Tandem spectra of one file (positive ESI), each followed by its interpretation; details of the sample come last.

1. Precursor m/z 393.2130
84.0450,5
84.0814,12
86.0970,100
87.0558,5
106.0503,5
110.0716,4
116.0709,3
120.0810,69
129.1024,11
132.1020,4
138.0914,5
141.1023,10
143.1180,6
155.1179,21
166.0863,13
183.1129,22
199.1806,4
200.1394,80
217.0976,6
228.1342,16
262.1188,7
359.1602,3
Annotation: Tentatively Asn-Ile-Phe, CCC(C)C(NC(=O)C(N)CC(N)=O)C(=O)NC(Cc1ccccc1)C(=O)O or a related isomer (C19H28N4O5, [M+H]+). Class: Polypeptides. Confidence 0.52. RT 273 s.
Possible structures for C19H28N4O5 [M+H]+ (probability): Asn-Ile-Phe, CCC(C)C(NC(=O)C(N)CC(N)=O)C(=O)NC(Cc1ccccc1)C(=O)O 0.09; Asn-Leu-Phe, CC(C)CC(NC(=O)C(N)CC(N)=O)C(=O)NC(Cc1ccccc1)C(=O)O 0.08; something else 0.83
Assigned peaks: 84.0450 = C4H6NO+; 84.0814 = C5H10N+; 86.0970 = C5H12N+; 87.0558 = C3H7N2O+; 106.0503 = C3H8NO3+; 132.1020 = C6H14NO2+; 138.0914 = C8H12NO+; 141.1023 = C7H13N2O+; 143.1180 = C7H15N2O+; 155.1179 = C8H15N2O+; 166.0863 = C9H12NO2+; 183.1129 = C9H15N2O2+; 200.1394 = C9H18N3O2+ (loss of C10H11NO3); 217.0976 = C12H13N2O2+ (loss of C7H16N2O3); 228.1342 = C10H18N3O3+ (loss of C9H11NO2); 262.1188 = C13H16N3O3+ (loss of C6H13NO2)

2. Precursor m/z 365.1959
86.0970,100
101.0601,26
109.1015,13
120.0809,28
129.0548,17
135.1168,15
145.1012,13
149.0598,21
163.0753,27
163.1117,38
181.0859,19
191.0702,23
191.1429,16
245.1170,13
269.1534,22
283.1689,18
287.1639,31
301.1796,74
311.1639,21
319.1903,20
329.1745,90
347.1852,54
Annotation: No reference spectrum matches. No confident formula. Precursor loses H2O to 347.1852, 2 H2O to 329.1745, 3 H2O to 311.1639, CH2O2 + H2O to 301.1796. By mass alone: 163.1117 C11H15O+, 145.1012 C11H13+, 135.1168 C10H15+, 129.0548 C6H9O3+, 109.1015 C8H13+, 101.0601 C5H9O2+, 86.0970 C5H12N+. Possible markers: 86.0970 (leucine or isoleucine immonium). RT 275 s.

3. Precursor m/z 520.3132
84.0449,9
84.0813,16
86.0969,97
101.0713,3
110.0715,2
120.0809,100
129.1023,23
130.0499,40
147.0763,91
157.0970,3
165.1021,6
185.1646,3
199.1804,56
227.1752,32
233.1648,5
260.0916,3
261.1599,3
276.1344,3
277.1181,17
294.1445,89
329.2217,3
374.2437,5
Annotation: Tentative composition C26H42N5O6+. This scan alone may not settle the call. Confidence 0.53. RT 275 s.
Assigned peaks: 84.0449 = C4H6NO+; 84.0813 = C5H10N+; 86.0969 = C5H12N+; 130.0499 = C5H8NO3+; 147.0763 = C5H11N2O3+; 165.1021 = C9H13N2O+; 199.1804 = C11H23N2O+; 227.1752 = C12H23N2O2+; 233.1648 = C14H21N2O+; 277.1181 = C14H17N2O4+; 294.1445 = C14H20N3O4+; 374.2437 = C21H32N3O3+ (loss of C5H10N2O3)

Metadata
Species named by the depositors: Lingulodinium
Mass spectrometer: Q Exactive
Material: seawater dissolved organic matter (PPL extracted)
Method: positive mode
Setting: coastal pier, red tide bloom
Project: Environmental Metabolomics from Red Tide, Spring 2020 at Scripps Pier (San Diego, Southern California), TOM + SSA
